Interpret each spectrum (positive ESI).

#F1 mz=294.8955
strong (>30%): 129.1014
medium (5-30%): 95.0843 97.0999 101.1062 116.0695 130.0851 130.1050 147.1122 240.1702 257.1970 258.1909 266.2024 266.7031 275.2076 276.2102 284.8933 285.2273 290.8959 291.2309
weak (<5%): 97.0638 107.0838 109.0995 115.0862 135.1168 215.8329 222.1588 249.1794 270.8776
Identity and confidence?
No confident formula. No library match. Retention time: 6.6 min.

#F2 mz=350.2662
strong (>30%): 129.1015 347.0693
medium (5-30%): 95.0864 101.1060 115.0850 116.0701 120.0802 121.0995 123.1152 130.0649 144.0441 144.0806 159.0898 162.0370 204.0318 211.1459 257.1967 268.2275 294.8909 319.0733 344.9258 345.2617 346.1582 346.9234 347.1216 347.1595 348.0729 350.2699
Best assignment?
Composition C21H36NO3+; not identified further. A better scan would help confirm this. Some main peaks are unassigned, so the spectrum may be mixed. Retention time: 6.4 min.

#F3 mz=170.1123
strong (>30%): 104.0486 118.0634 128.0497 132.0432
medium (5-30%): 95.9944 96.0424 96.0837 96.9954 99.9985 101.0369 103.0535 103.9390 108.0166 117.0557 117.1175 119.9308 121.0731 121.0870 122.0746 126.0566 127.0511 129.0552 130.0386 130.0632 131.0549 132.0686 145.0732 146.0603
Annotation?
No confident formula. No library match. Retention time: 6.4 min.

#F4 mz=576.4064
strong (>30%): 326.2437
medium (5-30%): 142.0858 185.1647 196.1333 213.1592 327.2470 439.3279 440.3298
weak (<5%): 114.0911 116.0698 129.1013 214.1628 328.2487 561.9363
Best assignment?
Likely formula C31H53N5O5 ([M+H]+, ion C31H54N5O5+). Class: Carboxylic acids and derivatives. Retention time: 6.3 min.
Peak formulas, by exact mass: 213.1592 C11H21N2O2+ | 196.1333 C11H18NO2+ | 185.1647 C10H21N2O+ | 142.0858 C7H12NO2+
Possible structures for C31H53N5O5 [M+H]+ (probability): CNC(C(=O)NC(C(=O)N(C)C(C(=O)N(C)C(C(=O)NCCc1ccc(O)cc1)C(C)C)C(C)C)C(C)C)C(C)C: 22% | CNC(C(=O)NC(C(=O)N(C)C(C(=O)N(C)C(C(=O)NCCc1ccccc1O)C(C)C)C(C)C)C(C)C)C(C)C (in silico): 6% | something else: 72%

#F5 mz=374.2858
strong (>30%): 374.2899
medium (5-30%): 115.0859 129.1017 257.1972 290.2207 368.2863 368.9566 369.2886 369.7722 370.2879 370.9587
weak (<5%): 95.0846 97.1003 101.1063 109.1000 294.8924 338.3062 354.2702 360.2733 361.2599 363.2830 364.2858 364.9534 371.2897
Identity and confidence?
By mass alone: 115.0859 C5H11N2O+, 101.1063 C5H13N2+, 97.1003 C7H13+. No confident formula. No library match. Retention time: 6.4 min.

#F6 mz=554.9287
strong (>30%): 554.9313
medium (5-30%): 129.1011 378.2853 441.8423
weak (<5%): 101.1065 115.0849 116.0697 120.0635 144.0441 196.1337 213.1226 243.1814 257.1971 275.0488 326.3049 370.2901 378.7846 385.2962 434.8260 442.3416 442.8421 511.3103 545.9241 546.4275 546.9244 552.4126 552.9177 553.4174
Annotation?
By mass alone: 120.0635 C4H10NO3+, 116.0697 C5H10NO2+, 115.0849 C5H11N2O+, 101.1065 C5H13N2+. No confident formula. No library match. Retention time: 6.5 min.

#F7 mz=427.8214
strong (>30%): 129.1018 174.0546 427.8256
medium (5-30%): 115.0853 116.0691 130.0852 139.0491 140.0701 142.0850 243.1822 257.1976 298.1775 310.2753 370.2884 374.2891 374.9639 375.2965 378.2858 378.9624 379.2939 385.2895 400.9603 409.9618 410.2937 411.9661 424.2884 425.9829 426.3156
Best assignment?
By mass alone: 116.0691 C5H10NO2+, 115.0853 C5H11N2O+. No confident formula. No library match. Retention time: 6.3 min.

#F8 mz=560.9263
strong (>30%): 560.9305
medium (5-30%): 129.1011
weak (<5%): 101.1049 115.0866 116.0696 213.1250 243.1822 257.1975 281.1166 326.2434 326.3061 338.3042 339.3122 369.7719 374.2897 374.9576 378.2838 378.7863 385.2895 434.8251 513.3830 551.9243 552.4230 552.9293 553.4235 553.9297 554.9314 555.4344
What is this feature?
By mass alone: 116.0696 C5H10NO2+, 115.0866 C5H11N2O+, 101.1049 C5H13N2+. No confident formula. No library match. Retention time: 6.4 min.

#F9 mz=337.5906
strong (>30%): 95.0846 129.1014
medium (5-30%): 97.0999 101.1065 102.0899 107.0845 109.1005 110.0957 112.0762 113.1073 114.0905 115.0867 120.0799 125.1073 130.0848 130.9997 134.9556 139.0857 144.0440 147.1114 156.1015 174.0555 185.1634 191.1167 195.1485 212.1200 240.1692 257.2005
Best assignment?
By mass alone: 125.1073 C7H13N2+, 115.0867 C5H11N2O+, 113.1073 C6H13N2+, 101.1065 C5H13N2+, 97.0999 C7H13+. No confident formula. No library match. Retention time: 6.5 min.

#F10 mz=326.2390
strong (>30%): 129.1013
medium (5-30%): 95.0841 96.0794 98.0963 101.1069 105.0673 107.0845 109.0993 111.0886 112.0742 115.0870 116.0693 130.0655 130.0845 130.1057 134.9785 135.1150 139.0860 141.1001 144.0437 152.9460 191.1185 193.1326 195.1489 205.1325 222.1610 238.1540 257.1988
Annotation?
By mass alone: 116.0693 C5H10NO2+, 115.0870 C5H11N2O+, 101.1069 C5H13N2+, 98.0963 C6H12N+. No confident formula. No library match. Retention time: 6.3 min.

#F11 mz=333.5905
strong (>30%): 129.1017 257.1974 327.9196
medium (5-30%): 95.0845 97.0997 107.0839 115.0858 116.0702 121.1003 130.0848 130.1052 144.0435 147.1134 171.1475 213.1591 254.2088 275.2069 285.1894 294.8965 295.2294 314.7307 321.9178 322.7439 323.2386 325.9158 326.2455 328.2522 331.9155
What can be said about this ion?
By mass alone: 116.0702 C5H10NO2+, 115.0858 C5H11N2O+, 97.0997 C7H13+. No confident formula. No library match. Retention time: 6.5 min.

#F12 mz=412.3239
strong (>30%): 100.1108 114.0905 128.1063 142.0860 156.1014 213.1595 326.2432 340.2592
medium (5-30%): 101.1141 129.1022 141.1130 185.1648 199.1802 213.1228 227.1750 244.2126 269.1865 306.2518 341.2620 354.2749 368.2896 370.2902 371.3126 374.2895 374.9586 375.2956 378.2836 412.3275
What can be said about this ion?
By mass alone: 100.1108 C6H14N+. No confident formula. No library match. Retention time: 6.4 min.

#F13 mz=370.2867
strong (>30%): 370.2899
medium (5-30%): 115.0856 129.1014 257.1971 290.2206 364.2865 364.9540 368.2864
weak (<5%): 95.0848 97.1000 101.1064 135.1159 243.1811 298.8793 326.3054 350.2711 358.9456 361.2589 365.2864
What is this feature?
By mass alone: 115.0856 C5H11N2O+, 101.1064 C5H13N2+, 97.1000 C7H13+. No confident formula. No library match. Retention time: 6.4 min.

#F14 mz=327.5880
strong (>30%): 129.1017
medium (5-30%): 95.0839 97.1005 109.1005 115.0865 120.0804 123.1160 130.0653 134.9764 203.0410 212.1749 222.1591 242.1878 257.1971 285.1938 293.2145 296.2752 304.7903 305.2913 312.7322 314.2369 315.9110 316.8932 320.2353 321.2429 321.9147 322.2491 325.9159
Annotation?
By mass alone: 115.0865 C5H11N2O+, 97.1005 C7H13+. No confident formula. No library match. Retention time: 6.4 min.

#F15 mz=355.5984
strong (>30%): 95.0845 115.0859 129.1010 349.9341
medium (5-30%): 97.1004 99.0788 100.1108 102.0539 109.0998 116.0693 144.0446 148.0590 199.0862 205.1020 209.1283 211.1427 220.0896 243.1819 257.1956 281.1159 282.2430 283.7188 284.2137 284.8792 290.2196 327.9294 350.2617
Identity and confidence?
By mass alone: 116.0693 C5H10NO2+, 115.0859 C5H11N2O+, 102.0539 C4H8NO2+, 100.1108 C6H14N+, 97.1004 C7H13+. No confident formula. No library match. Retention time: 6.4 min.

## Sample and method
Species: Photorhabdus or Xenorhabdus
Acquired on: impact
Preparation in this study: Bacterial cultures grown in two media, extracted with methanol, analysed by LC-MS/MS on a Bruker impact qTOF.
This injection: material: bacterial culture extract; extract: methanol; method: Bruker impact qTOF LC-MS/MS
Dataset: PhotoXeno Thai screen
Keywords: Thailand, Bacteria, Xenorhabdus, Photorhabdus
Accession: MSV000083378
